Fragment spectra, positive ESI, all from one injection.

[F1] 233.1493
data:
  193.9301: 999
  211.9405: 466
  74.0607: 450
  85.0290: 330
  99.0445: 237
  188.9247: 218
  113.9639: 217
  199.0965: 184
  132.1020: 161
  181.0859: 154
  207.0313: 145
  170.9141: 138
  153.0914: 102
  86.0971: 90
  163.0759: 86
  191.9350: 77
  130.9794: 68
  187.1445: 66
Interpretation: Likely formula C10H20N2O4 ([M+H]+, ion C10H21N2O4+). Much of the strong signal is not assigned to this ion. RT 0.7 min.

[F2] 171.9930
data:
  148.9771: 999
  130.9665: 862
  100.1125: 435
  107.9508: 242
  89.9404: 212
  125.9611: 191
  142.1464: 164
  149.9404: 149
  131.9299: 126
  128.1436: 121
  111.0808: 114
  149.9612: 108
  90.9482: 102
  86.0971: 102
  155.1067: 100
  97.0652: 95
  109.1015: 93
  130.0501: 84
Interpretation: Likely inorganic or metal-containing ion. (p = 0.80). RT 0.6 min.

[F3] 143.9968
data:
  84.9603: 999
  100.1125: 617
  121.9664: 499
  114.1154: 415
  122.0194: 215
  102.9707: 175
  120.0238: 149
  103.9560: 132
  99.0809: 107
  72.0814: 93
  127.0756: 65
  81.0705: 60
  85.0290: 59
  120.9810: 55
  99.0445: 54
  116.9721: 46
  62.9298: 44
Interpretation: Likely inorganic or metal-containing ion. This scan alone may not settle the call. (p = 0.78). RT 0.7 min.

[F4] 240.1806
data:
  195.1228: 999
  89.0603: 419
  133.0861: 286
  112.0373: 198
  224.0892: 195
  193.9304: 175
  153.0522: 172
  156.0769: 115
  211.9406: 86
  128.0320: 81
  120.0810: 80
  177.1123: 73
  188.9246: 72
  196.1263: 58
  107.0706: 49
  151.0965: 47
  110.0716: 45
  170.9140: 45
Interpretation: Tentatively 3,6,9,12-Tetraoxatetradecan-1-ol, CCOCCOCCOCCOCCO (C10H22O5, [M+NH4]+). Class: Organooxygen compounds. (p = 0.59). RT 0.6 min.
Possible structures for C10H22O5 [M+NH4]+ (probability): 0.59 3,6,9,12-Tetraoxatetradecan-1-ol, CCOCCOCCOCCOCCO; 0.41 other
Peaks: 89.0603 = C4H9O2+; 107.0706 = C4H11O3+; 151.0965 = C6H15O4+ (loss of C4H11NO); 177.1123 = C8H17O4+ (loss of C2H9NO); 195.1228 = C8H19O5+ (loss of C2H7N)

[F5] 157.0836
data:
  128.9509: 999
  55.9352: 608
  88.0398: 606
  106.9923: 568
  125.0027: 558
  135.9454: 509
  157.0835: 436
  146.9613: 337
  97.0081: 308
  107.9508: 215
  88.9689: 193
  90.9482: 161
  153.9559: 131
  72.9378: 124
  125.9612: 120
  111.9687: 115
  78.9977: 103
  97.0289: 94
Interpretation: Ion formula C6H14NaO3+; adduct and structure open. Another ion of the same compound would help confirm this. Much of the strong signal is not assigned to this ion. RT 0.7 min.

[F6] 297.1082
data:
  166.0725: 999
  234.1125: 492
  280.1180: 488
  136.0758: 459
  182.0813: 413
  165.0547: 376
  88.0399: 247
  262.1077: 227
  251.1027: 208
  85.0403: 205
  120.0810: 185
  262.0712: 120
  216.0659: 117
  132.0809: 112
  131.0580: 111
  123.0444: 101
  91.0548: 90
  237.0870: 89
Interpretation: Tentatively Aspartyltyrosine, NC(CC(=O)O)C(=O)NC(Cc1ccc(O)cc1)C(=O)O or a related isomer (C13H16N2O6, [M+H]+). Class: Carboxylic acids and derivatives. (p = 0.60). RT 0.5 min.
Possible structures for C13H16N2O6 [M+H]+ (probability): 0.60 Aspartyltyrosine, NC(CC(=O)O)C(=O)NC(Cc1ccc(O)cc1)C(=O)O; 0.08 NC(CC(=O)NC(Cc1ccc(O)cc1)C(=O)O)C(=O)O; 0.32 other
Peaks: 85.0403 = C3H5N2O+; 88.0399 = C3H6NO2+; 91.0548 = C7H7+; 120.0810 = C8H10N+; 123.0444 = C7H7O2+; 132.0809 = C9H10N+; 136.0758 = C8H10NO+; 165.0547 = C9H9O3+; 166.0725 = C5H12NO5+; 182.0813 = C9H12NO3+; 216.0659 = C12H10NO3+ (loss of CH7NO3); 237.0870 = C11H13N2O4+ (loss of C2H4O2); 251.1027 = C12H15N2O4+ (loss of CH2O2); 262.0712 = C13H12NO5+ (loss of H2O + NH3)

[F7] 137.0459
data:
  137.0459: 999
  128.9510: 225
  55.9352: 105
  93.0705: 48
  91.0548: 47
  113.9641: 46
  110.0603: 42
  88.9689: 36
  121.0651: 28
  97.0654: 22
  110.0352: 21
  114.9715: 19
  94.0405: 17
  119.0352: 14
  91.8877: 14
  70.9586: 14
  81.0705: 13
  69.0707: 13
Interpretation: Tentative composition C5H5N4O+. This scan alone may not settle the call. RT 0.5 min.

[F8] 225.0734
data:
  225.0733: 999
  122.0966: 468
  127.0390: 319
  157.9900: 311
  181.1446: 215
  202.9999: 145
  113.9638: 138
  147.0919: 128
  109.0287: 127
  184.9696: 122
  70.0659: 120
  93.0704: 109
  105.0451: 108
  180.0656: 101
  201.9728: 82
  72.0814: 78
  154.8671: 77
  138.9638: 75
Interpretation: Fragments with one fitting formula: 127.0390 C6H7O3+, 105.0451 C6H5N2+, 93.0704 C7H9+, 72.0814 C4H10N+. No confident formula. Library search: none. RT 0.8 min.

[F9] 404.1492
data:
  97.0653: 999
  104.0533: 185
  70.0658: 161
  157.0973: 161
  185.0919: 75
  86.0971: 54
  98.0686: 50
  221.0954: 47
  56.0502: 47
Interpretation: Fragments with one fitting formula: 157.0973 C7H13N2O2+, 97.0653 C6H9O+, 86.0971 C5H12N+. No confident formula. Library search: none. RT 0.6 min.

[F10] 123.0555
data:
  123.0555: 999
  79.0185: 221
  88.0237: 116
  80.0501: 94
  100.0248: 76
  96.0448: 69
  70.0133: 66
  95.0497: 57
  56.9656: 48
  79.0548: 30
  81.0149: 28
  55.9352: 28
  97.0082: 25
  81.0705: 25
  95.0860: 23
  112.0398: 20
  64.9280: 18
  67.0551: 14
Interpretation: [M+H]+ of C6H6N2O, probably Nicotinamide, NC(=O)c1cccnc1. RT 0.6 min.

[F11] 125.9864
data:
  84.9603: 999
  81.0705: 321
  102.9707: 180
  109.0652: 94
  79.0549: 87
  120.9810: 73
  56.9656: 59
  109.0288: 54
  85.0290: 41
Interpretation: Reads as calcium adduct ion (CaC3H4NO2+). (p = 0.65). RT 0.7 min.

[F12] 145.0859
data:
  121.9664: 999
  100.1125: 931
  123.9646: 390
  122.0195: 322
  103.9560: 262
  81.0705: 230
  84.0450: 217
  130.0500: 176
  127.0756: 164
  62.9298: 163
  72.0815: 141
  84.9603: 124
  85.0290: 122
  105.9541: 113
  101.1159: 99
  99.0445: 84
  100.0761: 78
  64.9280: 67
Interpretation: Likely formula C7H12O3 ([M+H]+, ion C7H13O3+). Much of the strong signal is not assigned to this ion. RT 0.7 min.

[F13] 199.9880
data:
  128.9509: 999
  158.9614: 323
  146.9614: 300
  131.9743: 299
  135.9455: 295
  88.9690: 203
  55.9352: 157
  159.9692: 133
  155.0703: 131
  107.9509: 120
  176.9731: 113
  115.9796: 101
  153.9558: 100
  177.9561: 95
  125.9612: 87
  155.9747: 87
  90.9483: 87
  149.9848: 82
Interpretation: Likely inorganic or metal-containing ion. (p = 0.80). RT 0.6 min.

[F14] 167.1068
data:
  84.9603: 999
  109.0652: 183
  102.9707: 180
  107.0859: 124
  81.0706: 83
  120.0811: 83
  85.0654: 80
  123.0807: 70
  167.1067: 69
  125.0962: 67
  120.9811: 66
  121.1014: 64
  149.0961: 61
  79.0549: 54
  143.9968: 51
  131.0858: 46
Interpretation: Likely formula C10H14O2 ([M+H]+, ion C10H15O2+). Much of the strong signal is not assigned to this ion. RT 0.7 min.

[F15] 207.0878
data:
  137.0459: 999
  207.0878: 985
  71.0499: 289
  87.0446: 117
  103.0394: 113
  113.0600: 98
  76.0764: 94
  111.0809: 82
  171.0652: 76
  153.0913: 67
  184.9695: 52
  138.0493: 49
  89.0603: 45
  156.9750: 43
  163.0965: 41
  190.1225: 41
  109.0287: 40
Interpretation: Likely formula C9H10N4O2 ([M+H]+, ion C9H11N4O2+). (p = 0.81). RT 0.6 min.
Possible structures for C9H10N4O2 [M+H]+ (probability): 0.09 CC(=O)CCn1cnc2c(=O)[nH]cnc21 (in silico); 0.05 CC(=O)CCn1cnc2nc[nH]c(=O)c21 (in silico); 0.04 9-(oxolan-2-yl)-1H-purin-6-one, O=c1[nH]cnc2c1ncn2C1CCCO1; 0.03 9-[(Z)-4-hydroxybut-2-enyl]-1H-purin-6-one, O=c1[nH]cnc2c1ncn2CC=CCO; 0.79 other
Peaks: 71.0499 = C4H7O+; 87.0446 = C4H7O2+; 109.0287 = C6H5O2+ (loss of C3H6N4); 111.0809 = C7H11O+ (loss of C2N4O); 113.0600 = C6H9O2+ (loss of C3H2N4); 137.0459 = C5H5N4O+ (loss of C4H6O); 207.0878 = C9H11N4O2+ (precursor)

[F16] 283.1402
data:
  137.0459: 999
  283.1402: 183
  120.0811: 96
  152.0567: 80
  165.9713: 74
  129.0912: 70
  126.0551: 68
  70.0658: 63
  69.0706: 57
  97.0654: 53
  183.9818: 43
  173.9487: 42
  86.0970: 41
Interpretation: Likely formula C12H18N4O4 ([M+H]+, ion C12H19N4O4+). Class: Carboxylic acids and derivatives. This scan alone may not settle the call. (p = 0.85). RT 0.5 min.
Possible structures for C12H18N4O4 [M+H]+ (probability): 0.11 N=C(N)NCCCC(C(=O)O)n1c(C=O)ccc1CO (in silico); 0.07 NC(N)=NCCCC(N=Cc1ccc(CO)o1)C(=O)O; 0.82 other
Peaks: 69.0706 = C5H9+; 70.0658 = C4H8N+; 86.0970 = C5H12N+; 97.0654 = C6H9O+; 120.0811 = C8H10N+; 126.0551 = C6H8NO2+; 129.0912 = C7H13O2+; 137.0459 = C5H5N4O+; 283.1402 = C12H19N4O4+ (precursor)

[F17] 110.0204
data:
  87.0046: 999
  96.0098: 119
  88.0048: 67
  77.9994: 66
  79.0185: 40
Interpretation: Reads as magnesium adduct ion (MgC2H4N3O+). This scan alone may not settle the call. (p = 0.89). RT 0.5 min.

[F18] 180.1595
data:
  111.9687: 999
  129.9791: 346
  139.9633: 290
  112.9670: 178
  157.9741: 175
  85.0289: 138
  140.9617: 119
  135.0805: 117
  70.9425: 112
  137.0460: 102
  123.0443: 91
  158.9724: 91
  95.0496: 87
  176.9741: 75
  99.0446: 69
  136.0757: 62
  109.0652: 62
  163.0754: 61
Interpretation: Likely inorganic or metal-containing ion. This scan alone may not settle the call. (p = 0.78). RT 0.6 min.

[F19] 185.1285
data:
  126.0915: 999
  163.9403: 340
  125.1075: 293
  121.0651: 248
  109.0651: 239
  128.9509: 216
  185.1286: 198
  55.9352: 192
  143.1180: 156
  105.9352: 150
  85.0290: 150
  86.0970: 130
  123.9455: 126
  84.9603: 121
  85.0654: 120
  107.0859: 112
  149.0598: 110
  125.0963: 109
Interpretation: Likely formula C9H16N2O2 ([M+H]+, ion C9H17N2O2+). This scan alone may not settle the call. (p = 0.85). RT 0.7 min.
Possible structures for C9H16N2O2 [M+H]+ (probability): 0.16 N-[3-(2-oxopyrrolidin-1-yl)propyl]acetamide, CC(=O)NCCCN1CCCC1=O; 0.08 N-(4-acetamidobutyl)prop-2-enamide, C=CC(=O)NCCCCNC(C)=O (in silico); 0.76 other
Peaks: 85.0290 = C4H5O2+; 85.0654 = C5H9O+; 86.0970 = C5H12N+ (loss of C4H5NO2); 107.0859 = C8H11+ (loss of CH6N2O2); 109.0651 = C7H9O+ (loss of C2H8N2O); 121.0651 = C8H9O+ (loss of CH8N2O); 125.0963 = C8H13O+ (loss of CH4N2O); 125.1075 = C7H13N2+ (loss of C2H4O2); 126.0915 = C7H12NO+ (loss of C2H5NO); 143.1180 = C7H15N2O+ (loss of C2H2O); 185.1286 = C9H17N2O2+ (precursor)

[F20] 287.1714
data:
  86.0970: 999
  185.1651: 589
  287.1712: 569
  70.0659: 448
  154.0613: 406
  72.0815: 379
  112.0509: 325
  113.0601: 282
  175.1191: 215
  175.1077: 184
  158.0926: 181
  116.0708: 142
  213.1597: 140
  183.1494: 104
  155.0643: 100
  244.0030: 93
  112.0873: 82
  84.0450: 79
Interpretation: Likely formula C12H22N4O4 ([M+H]+, ion C12H23N4O4+). Class: Carboxylic acids and derivatives. (p = 0.89). RT 0.5 min.
Peaks: 70.0659 = C4H8N+; 72.0815 = C4H10N+; 84.0450 = C4H6NO+; 86.0970 = C5H12N+; 112.0509 = C4H6N3O+; 112.0873 = C5H10N3+; 113.0601 = C6H9O2+; 116.0708 = C5H10NO2+; 154.0613 = C6H8N3O2+; 158.0926 = C6H12N3O2+; 175.1077 = C7H15N2O3+; 175.1191 = C6H15N4O2+; 183.1494 = C10H19N2O+; 185.1651 = C10H21N2O+; 213.1597 = C11H21N2O2+ (loss of CH2N2O2); 287.1712 = C12H23N4O4+ (precursor)

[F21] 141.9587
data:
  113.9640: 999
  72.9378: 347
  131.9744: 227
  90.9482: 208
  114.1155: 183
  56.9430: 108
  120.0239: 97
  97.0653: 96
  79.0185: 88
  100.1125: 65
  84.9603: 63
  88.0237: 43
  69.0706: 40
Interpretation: Likely inorganic or metal-containing ion. (p = 0.80). RT 0.8 min.

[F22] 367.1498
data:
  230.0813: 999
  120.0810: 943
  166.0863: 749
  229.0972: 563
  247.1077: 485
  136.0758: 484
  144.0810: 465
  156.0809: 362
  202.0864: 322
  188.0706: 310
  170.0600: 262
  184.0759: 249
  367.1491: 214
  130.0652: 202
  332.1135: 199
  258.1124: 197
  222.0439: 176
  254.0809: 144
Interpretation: Likely formula C17H22N2O7 ([M+H]+, ion C17H23N2O7+). (p = 0.79). RT 0.5 min.
Possible structures for C17H22N2O7 [M+H]+ (probability): 0.28 Tryptophan 2-C-mannoside, NC(Cc1c(C2OC(CO)C(O)C(O)C2O)[nH]c2ccccc12)C(=O)O; 0.07 1-beta-D-Glucopyranosyl-L-tryptophan, NC(Cc1cn(C2OC(CO)C(O)C(O)C2O)c2ccccc12)C(=O)O; 0.65 other
Peaks: 120.0810 = C8H10N+; 130.0652 = C9H8N+; 136.0758 = C8H10NO+; 144.0810 = C10H10N+; 156.0809 = C11H10N+; 166.0863 = C9H12NO2+; 170.0600 = C11H8NO+; 184.0759 = C12H10NO+; 188.0706 = C11H10NO2+; 202.0864 = C12H12NO2+; 229.0972 = C13H13N2O2+; 230.0813 = C13H12NO3+; 247.1077 = C13H15N2O3+; 258.1124 = C15H16NO3+; 332.1135 = C17H18NO6+ (loss of H2O + NH3); 367.1491 = C17H23N2O7+ (precursor)

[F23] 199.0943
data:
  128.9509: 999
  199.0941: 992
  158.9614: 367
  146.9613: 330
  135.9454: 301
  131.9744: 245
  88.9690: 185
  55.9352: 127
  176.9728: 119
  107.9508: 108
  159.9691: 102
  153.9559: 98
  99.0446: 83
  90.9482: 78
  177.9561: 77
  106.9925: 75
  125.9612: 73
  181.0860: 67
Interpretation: Ion formula C8H16NaO4+; adduct and structure open. Another ion of the same compound would help confirm this. Much of the strong signal is not assigned to this ion. RT 0.7 min.

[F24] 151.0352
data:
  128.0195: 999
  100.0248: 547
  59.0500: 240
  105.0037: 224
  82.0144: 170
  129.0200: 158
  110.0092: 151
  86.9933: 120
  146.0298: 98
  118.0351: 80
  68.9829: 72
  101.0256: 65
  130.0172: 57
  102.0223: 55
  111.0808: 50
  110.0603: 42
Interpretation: Reads as magnesium adduct ion (MgC5H7N2O2+). (p = 0.79). RT 0.7 min.

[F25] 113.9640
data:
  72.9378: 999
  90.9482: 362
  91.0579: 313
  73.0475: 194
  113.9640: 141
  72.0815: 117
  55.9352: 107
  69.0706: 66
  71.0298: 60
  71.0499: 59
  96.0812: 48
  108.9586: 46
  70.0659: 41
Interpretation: Reads as iron adduct ion (FeC2H4NO+). (p = 0.97). RT 0.6 min.

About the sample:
Organism: Homo sapiens
Acquired on: Q Exactive
Study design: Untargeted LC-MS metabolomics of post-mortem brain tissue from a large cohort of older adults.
Material: brain tissue
Title: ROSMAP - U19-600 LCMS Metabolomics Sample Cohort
Keywords: brain
Repository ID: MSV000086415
